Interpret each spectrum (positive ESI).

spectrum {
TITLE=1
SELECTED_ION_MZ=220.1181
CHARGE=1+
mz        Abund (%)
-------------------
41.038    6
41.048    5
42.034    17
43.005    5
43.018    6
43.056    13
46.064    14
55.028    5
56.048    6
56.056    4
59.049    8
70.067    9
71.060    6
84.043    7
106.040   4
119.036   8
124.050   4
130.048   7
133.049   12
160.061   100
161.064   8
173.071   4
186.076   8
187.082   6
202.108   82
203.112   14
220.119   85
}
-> [M+H]+ of C10H13N5O; a weak lead is Zeatin, CC(=CCNc1nc[nH]c2ncnc1-2)CO or something close to it. Class: Imidazopyrimidines. Estimated probability 0.51. Observed at 132 s. Energy setting: 20.
Ranked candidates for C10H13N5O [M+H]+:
Zeatin, CC(=CCNc1nc[nH]c2ncnc1-2)CO, p=0.44
1-(6-amino-7H-purin-2-yl)-3-methylbut-2-en-1-ol, CC(C)=CC(O)c1nc(N)c2[nH]cnc2n1, p=0.10
C=C(C)C(O)CNc1ncnc2nc[nH]c12 (in silico), p=0.04
CC(C)C1Nc2c3ncnc-3ncn2C1O (in silico), p=0.03
other, p=0.39
Peaks:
m/z 220.119 C10H14N5O+ (precursor)
m/z 202.108 C10H12N5+
m/z 186.076 C9H8N5+
m/z 160.061 C7H6N5+
m/z 124.050 C5H6N3O+
m/z 106.040 C5H4N3+
m/z 84.043 C4H6NO+
m/z 71.060 C3H7N2+
m/z 59.049 C3H7O+
m/z 55.028 C2H3N2+
m/z 46.064 C2H8N+
m/z 43.018 C2H3O+
m/z 42.034 C2H4N+
m/z 41.038 C3H5+

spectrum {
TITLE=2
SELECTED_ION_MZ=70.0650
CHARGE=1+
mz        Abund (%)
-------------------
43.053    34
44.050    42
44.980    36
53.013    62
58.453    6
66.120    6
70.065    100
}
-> The ion is C4H8N+. This scan alone may not settle the call. Observed at 132 s. Energy setting: 20.

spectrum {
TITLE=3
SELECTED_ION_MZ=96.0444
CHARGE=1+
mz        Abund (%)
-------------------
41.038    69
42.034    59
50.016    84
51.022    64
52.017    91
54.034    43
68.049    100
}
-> Tentative composition C5H6NO+. Estimated probability 0.58. Observed at 127 s. Energy setting: 20.
Ranked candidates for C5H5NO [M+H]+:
3-hydroxypyridine, Oc1cccnc1, p=0.29
other, p=0.71
Peaks:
m/z 68.049 C4H6N+
m/z 54.034 C3H4N+
m/z 52.017 C3H2N+
m/z 51.022 C4H3+
m/z 50.016 C4H2+•
m/z 42.034 C2H4N+
m/z 41.038 C3H5+

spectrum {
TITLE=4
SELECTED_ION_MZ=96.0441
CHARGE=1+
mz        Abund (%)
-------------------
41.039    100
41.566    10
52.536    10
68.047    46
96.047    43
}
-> The ion is C5H6NO+. This scan alone may not settle the call. Estimated probability 0.98. Observed at 128 s. Energy setting: 20.
Peaks:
m/z 41.039 C3H5+

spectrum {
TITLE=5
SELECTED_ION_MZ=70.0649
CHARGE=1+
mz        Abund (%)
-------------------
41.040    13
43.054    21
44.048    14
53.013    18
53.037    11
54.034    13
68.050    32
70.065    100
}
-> The ion is C4H8N+. This scan alone may not settle the call. Observed at 127 s. Energy setting: 20.

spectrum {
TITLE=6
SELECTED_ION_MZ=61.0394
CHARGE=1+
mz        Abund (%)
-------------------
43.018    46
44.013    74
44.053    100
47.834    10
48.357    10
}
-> The ion is CH5N2O+. This scan alone may not settle the call. Some main peaks are unassigned, so the spectrum may be mixed. Observed at 131 s. Energy setting: 20.

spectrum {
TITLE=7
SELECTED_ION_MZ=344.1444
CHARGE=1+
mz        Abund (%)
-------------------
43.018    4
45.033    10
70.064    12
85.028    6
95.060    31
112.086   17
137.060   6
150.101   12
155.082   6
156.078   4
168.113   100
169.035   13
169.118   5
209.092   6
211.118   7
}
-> Ranked ion formulas (unconfirmed): C15H26N3O2S2+, score 0.13. Precursor loses C6H8O6 to 168.113. Fragments with one fitting formula: 168.113 C8H14N3O+, 137.060 C8H9O2+, 112.086 C5H10N3+, 95.060 C5H7N2+, 85.028 C4H5O2+, 70.064 C4H8N+, 45.033 C2H5O+. Observed at 128 s. Energy setting: 20.

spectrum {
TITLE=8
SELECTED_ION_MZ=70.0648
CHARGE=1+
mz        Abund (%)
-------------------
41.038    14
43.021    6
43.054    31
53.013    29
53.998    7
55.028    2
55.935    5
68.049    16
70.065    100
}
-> The ion is C4H8N+. This scan alone may not settle the call. Observed at 131 s. Energy setting: 20.

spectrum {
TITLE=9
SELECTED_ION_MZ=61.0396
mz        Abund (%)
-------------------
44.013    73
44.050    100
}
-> Tentative composition CH5N2O+. Some main peaks are unassigned, so the spectrum may be mixed. Observed at 130 s. Energy setting: 20.

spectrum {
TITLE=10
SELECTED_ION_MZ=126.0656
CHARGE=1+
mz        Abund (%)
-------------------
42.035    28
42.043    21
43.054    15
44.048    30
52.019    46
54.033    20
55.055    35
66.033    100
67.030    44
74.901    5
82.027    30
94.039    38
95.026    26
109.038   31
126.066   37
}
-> The ion is C5H8N3O+. Observed at 128 s. Energy setting: 20.

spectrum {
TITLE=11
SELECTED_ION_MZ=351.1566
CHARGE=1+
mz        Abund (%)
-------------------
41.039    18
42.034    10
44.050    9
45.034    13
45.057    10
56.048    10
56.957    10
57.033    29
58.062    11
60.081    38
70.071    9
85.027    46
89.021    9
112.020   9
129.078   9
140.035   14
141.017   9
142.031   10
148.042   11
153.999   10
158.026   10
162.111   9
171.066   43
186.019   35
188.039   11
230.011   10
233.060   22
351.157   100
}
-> Fragments with one fitting formula: 60.081 C3H10N+, 57.033 C3H5O+, 44.050 C2H6N+, 42.034 C2H4N+. Observed at 127 s. Energy setting: 20.

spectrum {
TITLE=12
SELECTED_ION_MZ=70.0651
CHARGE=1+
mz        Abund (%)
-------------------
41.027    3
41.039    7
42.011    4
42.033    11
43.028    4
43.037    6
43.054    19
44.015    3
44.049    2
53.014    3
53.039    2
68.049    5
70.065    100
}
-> Likely formula C4H7N ([M+H]+, ion C4H8N+). This scan alone may not settle the call. Estimated probability 0.86. Observed at 127 s. Energy setting: 20.
Ranked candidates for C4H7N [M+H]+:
1-Pyrroline, C1=NCCC1, p=0.14
Butyronitrile, CCCC#N, p=0.08
other, p=0.78
Peaks:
m/z 70.065 C4H8N+ (precursor)
m/z 53.039 C4H5+
m/z 44.049 C2H6N+
m/z 43.054 C3H7+
m/z 42.033 C2H4N+
m/z 41.039 C3H5+

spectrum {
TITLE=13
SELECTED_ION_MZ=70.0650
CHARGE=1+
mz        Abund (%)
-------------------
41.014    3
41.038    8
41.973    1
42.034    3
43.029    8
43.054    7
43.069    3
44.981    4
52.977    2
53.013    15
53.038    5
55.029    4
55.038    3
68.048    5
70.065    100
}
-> The ion is C4H8N+. May be an in-source fragment. Observed at 131 s. Energy setting: 20.

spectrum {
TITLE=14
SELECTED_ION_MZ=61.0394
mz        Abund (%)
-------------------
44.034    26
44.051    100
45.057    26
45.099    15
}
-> Likely formula CH4N2O ([M+H]+, ion CH5N2O+). Some main peaks are unassigned, so the spectrum may be mixed. Observed at 130 s. Energy setting: 20.

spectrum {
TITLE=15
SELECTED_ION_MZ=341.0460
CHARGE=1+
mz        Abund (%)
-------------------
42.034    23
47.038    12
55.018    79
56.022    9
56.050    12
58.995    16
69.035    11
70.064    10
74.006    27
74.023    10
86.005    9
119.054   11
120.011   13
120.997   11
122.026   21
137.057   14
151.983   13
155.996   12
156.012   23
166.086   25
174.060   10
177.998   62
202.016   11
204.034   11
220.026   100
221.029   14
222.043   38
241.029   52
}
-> Likely formula C10H16N2O7S2 ([M+H]+, ion C10H17N2O7S2+). Class: Carboxylic acids and derivatives. Estimated probability 0.74. Observed at 131 s. Energy setting: 20.
Ranked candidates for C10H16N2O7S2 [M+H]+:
NC(CSSC(C(=O)CCC(=O)O)C(N)C(=O)O)C(=O)O, p=0.38
other, p=0.62
Peaks:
m/z 222.043 C7H12NO5S+
m/z 220.026 C7H10NO5S+
m/z 202.016 C7H8NO4S+
m/z 166.086 C9H12NO2+
m/z 155.996 C2H6NO5S+
m/z 122.026 C3H8NO2S+
m/z 120.011 C3H6NO2S+
m/z 86.005 C3H4NS+
m/z 74.023 C2H4NO2+
m/z 74.006 C2H4NS+
m/z 70.064 C4H8N+
m/z 58.995 C2H3S+
m/z 56.050 C3H6N+
m/z 55.018 C3H3O+
m/z 42.034 C2H4N+

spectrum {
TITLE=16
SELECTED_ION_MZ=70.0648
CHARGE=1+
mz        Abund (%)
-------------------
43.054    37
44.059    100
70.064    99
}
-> The ion is C4H8N+. This scan alone may not settle the call. Observed at 123 s. Energy setting: 20.

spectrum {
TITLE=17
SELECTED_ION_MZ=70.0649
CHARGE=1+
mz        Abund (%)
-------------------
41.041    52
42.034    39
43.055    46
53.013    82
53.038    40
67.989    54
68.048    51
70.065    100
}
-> Tentative composition C4H8N+. May be an in-source fragment. Observed at 126 s. Energy setting: 20.

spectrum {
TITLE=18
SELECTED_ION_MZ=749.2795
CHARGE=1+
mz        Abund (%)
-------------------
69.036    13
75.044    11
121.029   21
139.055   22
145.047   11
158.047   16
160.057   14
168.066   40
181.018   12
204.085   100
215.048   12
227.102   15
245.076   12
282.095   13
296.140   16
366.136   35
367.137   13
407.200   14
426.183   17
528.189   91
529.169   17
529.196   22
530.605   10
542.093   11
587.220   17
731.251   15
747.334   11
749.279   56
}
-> Likely formula C28H48N2O21 ([M+H]+, ion C28H49N2O21+). Class: Organooxygen compounds. Estimated probability 0.98. Observed at 124 s. Energy setting: 20.
Ranked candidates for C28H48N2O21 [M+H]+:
CC(=O)NC1C(OC2C(O)C(CO)OC(O)C2NC(C)=O)OC(CO)C(OC2OC(COC3OC(CO)C(O)C(O)C3O)C(O)C(O)C2O)C1O, p=0.06
Glycan Man2a, CC(=O)NC1C(O)OC(CO)C(OC2OC(CO)C(OC3OC(COC4OC(CO)C(O)C(O)C4O)C(O)C(O)C3O)C(O)C2NC(C)=O)C1O, p=0.06
alpha-Manp-(1->3)-Manp-(1->4)-GlcpNAc-(1->4)-GlcpNAc, CC(=O)NC1C(O)OC(CO)C(OC2OC(CO)C(OC3OC(CO)C(O)C(OC4OC(CO)C(O)C(O)C4O)C3O)C(O)C2NC(C)=O)C1O, p=0.06
CC(=O)NC1C(O)OC(CO)C(OC2OC(CO)C(OC3OC(CO)C(OC4OC(CO)C(O)C(O)C4O)C(O)C3O)C(O)C2NC(C)=O)C1O, p=0.05
CC(=O)NC1C(O)OC(CO)C(OC2OC(CO)C(O)C(OC3OC(CO)C(O)C(OC4OC(CO)C(O)C(O)C4O)C3O)C2NC(C)=O)C1O, p=0.04
other, p=0.73
Peaks:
m/z 749.279 C28H49N2O21+ (precursor)
m/z 587.220 C26H37NO14+•
m/z 529.196 C17H37O18+
m/z 529.169 C15H33N2O18+
m/z 528.189 C20H34NO15+
m/z 407.200 C17H31N2O9+
m/z 366.136 C24H18N2O2+•
m/z 296.140 C19H20O3+•
m/z 245.076 C9H13N2O6+
m/z 227.102 C10H15N2O4+
m/z 204.085 C8H14NO5+
m/z 168.066 C8H10NO3+
m/z 158.047 C9H6N2O+•
m/z 139.055 C11H7+
m/z 75.044 C3H7O2+

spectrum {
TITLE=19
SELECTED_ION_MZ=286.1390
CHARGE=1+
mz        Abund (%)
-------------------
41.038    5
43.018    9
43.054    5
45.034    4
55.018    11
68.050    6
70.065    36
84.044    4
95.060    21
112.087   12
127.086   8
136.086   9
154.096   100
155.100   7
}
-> Likely formula C12H19N3O5 ([M+H]+, ion C12H20N3O5+). Estimated probability 0.78. Observed at 126 s. Energy setting: 20.
Ranked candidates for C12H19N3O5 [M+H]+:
CC(=O)NCCc1cn(C2OC(CO)C(O)C2O)cn1 (in silico), p=0.17
other, p=0.83
Peaks:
m/z 154.096 C7H12N3O+
m/z 136.086 C7H10N3+
m/z 127.086 C6H11N2O+
m/z 112.087 C5H10N3+
m/z 95.060 C5H7N2+
m/z 84.044 C4H6NO+
m/z 70.065 C4H8N+
m/z 55.018 C3H3O+
m/z 45.034 C2H5O+
m/z 43.054 C3H7+
m/z 43.018 C2H3O+
m/z 41.038 C3H5+

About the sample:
Source: Homo sapiens
Acquired on: Bruker TIMS tof MS
Study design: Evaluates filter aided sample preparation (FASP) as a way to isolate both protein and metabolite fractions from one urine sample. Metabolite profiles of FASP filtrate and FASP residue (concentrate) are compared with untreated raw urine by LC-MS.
Extract: FASP residue (concentrate)
Material: urine
Sample metadata: chromatography: Reversed phase; Bruker Intensity Solo 1.8 C18-2 (2.1 × 100 mm 1.8 μm 90 Å)
Study: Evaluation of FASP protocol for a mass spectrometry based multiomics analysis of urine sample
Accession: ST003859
